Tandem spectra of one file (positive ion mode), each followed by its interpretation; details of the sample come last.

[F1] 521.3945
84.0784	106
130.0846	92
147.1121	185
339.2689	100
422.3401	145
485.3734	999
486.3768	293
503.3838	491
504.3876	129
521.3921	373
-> The ion is C30H53N2O5+. RT = 287 s

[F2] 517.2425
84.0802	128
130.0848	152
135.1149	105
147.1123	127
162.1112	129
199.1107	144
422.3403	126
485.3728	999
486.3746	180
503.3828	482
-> Low-mass fragments fit 135.1149 C10H15+, 84.0802 C5H10N+. No confident formula. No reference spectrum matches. RT = 287 s

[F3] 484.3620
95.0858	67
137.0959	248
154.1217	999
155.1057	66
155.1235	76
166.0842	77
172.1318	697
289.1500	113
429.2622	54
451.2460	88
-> Tentative composition C27H50NO6+. RT = 289 s.
Assigned peaks: m/z 172.1318 C9H18NO2+ | m/z 166.0842 C9H12NO2+ | m/z 155.1057 C9H15O2+ | m/z 154.1217 C9H16NO+ | m/z 137.0959 C9H13O+

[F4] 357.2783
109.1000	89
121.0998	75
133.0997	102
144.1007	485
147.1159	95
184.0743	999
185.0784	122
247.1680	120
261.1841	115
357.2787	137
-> Low-mass fragments fit 147.1159 C11H15+, 133.0997 C10H13+, 121.0998 C9H13+, 109.1000 C8H13+. No confident formula. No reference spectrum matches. RT = 292 s

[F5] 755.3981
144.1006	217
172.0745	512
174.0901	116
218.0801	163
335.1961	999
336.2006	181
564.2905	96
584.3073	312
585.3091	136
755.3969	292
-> Tentative formulas, best first: C43H55N4O8+ (score 0.09, explains 97%). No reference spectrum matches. RT = 294 s

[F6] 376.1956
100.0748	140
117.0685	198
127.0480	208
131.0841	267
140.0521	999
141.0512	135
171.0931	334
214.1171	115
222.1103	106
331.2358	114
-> Low-mass fragments fit 131.0841 C10H11+, 117.0685 C9H9+. No confident formula. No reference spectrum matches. RT = 294 s

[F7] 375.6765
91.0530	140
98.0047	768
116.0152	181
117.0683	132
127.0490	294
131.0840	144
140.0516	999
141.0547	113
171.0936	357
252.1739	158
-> Low-mass fragments fit 131.0840 C10H11+, 127.0490 C5H7N2O2+, 117.0683 C9H9+, 91.0530 C7H7+. No confident formula. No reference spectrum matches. RT = 303 s

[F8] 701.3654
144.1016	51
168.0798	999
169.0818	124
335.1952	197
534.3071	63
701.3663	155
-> Low-mass fragments fit 144.1016 C7H14NO2+. Tentative formulas, best first: C41H48F3N4O3+ (score 0.50, explains 96%); C44H47F2N4O2+ (score 0.38, explains 96%). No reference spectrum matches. RT = 315 s

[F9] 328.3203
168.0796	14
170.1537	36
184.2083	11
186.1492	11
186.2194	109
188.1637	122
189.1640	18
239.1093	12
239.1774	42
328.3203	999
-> The ion is C20H42NO2+. A better scan would help confirm this. RT = 316 s.
Assigned peaks: m/z 328.3203 precursor | m/z 188.1637 C10H22NO2+ | m/z 186.2194 C12H28N+

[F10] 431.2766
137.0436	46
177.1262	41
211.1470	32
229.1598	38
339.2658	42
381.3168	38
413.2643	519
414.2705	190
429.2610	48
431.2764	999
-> Losses from the precursor: H2O to 413.2643. Tentative formulas, best first: C26H39O5+ (score 0.78, explains 72%); C25H36N4NaO+ (score 0.12, explains 84%); C24H40NaO5+ (score 0.09, explains 75%). If right, neutral C26H38O5, [M+H]+. Assuming C26H39O5+: main product ions: 413.2643 C26H37O4+, 339.2658 C24H35O+, 211.1470 C16H19+, 177.1262 C12H17O+, 137.0436 C4H9O5+. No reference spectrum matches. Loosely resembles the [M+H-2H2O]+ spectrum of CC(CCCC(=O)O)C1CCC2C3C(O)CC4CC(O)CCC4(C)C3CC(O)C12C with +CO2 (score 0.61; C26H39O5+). RT = 318 s

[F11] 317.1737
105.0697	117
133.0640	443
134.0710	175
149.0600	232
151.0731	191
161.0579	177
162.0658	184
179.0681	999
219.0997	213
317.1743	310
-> Ion C19H25O4+, likely [M+H]+ of C19H24O4; structure open. RT = 326 s.
Assigned peaks: m/z 317.1743 precursor | m/z 219.0997 C13H15O3+ | m/z 179.0681 C10H11O3+ | m/z 162.0658 C10H10O2+• | m/z 161.0579 C10H9O2+ | m/z 151.0731 C9H11O2+ | m/z 134.0710 C9H10O+• | m/z 133.0640 C9H9O+ | m/z 105.0697 C8H9+

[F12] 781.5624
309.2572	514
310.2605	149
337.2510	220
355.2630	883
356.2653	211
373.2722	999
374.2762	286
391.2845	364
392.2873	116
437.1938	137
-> The ion is C48H77O8+. A better scan would help confirm this. RT = 339 s

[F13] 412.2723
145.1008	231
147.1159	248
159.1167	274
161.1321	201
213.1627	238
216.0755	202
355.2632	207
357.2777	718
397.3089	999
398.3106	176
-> Low-mass fragments fit 161.1321 C12H17+, 147.1159 C11H15+, 145.1008 C11H13+. No confident formula. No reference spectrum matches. RT = 358 s

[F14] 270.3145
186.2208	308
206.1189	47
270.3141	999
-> The ion is C18H40N+. A better scan would help confirm this. RT = 358 s.
Assigned peaks: m/z 270.3141 precursor | m/z 186.2208 C12H28N+

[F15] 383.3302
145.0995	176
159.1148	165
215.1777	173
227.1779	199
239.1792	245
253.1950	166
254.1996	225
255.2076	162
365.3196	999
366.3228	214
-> Ion C27H43O+, likely [M+H-2H2O]+ of C27H46O3; structure open. Class: Steroids and steroid derivatives. RT = 359 s.
Assigned peaks: m/z 255.2076 C19H27+ | m/z 254.1996 C19H26+• | m/z 227.1779 C17H23+ | m/z 215.1777 C16H23+ | m/z 159.1148 C12H15+ | m/z 145.0995 C11H13+

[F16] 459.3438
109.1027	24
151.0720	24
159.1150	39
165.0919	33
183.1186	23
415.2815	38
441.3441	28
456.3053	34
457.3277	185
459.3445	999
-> Tentative composition C29H47O4+. The call may need more than this one scan. RT = 360 s

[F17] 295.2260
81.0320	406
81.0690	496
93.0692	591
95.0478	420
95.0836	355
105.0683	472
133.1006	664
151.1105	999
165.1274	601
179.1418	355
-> A weak lead: FA 18:3;O, C18H30O3, [M+H]+. RT = 396 s.
Assigned peaks: m/z 179.1418 C12H19O+ | m/z 151.1105 C10H15O+ | m/z 133.1006 C10H13+ | m/z 105.0683 C8H9+ | m/z 95.0478 C6H7O+ | m/z 93.0692 C7H9+ | m/z 81.0690 C6H9+ | m/z 81.0320 C5H5O+

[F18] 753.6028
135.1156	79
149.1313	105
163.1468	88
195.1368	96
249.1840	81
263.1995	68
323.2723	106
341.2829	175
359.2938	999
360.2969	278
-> The ion is C48H81O6+. RT = 407 s

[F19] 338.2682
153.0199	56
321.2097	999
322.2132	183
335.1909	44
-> Tentative composition C20H36NO3+. Much of the strong signal is not assigned to this ion. RT = 417 s

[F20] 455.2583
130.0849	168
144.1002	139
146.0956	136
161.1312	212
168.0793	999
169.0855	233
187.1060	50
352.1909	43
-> Low-mass fragments fit 161.1312 C12H17+, 146.0956 C10H12N+. No confident formula. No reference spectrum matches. RT = 425 s

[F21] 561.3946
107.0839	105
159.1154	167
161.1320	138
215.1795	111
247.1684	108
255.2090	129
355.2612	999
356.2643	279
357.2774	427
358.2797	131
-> Low-mass fragments fit 161.1320 C12H17+, 159.1154 C12H15+, 107.0839 C8H11+. No confident formula. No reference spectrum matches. RT = 443 s

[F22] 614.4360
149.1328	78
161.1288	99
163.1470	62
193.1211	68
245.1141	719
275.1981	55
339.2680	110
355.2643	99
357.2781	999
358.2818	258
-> Low-mass fragments fit 163.1470 C12H19+. No confident formula. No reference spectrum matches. RT = 444 s

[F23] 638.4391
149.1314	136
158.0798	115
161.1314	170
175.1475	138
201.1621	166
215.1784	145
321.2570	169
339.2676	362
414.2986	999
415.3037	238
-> Ion C39H60NO6+, likely [M+H]+ of C39H59NO6; structure open. RT = 454 s.
Assigned peaks: m/z 414.2986 C26H40NO3+ | m/z 215.1784 C16H23+ | m/z 201.1621 C15H21+ | m/z 175.1475 C13H19+ | m/z 161.1314 C12H17+ | m/z 158.0798 C7H12NO3+ | m/z 149.1314 C11H17+
Structure candidates for C39H59NO6 [M+H]+, most likely first: 14% CC(C)Cc1ccc(C(C)C(=O)OC2CCC3(C)C(C2)CC(O)C2C3CCC3(C)C(C(C)CCC(=O)NCC(=O)O)CCC23)cc1 (in silico) | 4% CC(C)Cc1ccc(C(C)C(=O)OC2CC3CC(O)CCC3(C)C3CCC4(C)C(C(C)CCC(=O)NCC(=O)O)CCC4C23)cc1 (in silico) | 82% other

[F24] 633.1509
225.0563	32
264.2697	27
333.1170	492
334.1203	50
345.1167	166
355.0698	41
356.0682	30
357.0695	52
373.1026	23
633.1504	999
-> Likely siloxane background ion. A better scan would help confirm this. RT = 528 s

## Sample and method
Organism or sample type: Homo sapiens
Instrument: maXis
Preparation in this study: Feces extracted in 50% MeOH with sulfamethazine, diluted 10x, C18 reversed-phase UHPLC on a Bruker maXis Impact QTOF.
Treatment: no buffer
Extract: 50% methanol
Method: C18 RP-UHPLC, Bruker maXis Impact
Clinical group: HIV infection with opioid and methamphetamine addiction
Material: feces
Study: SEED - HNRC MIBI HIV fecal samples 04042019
Tags: CMI, SEED, HIV, fecal, Human
MassIVE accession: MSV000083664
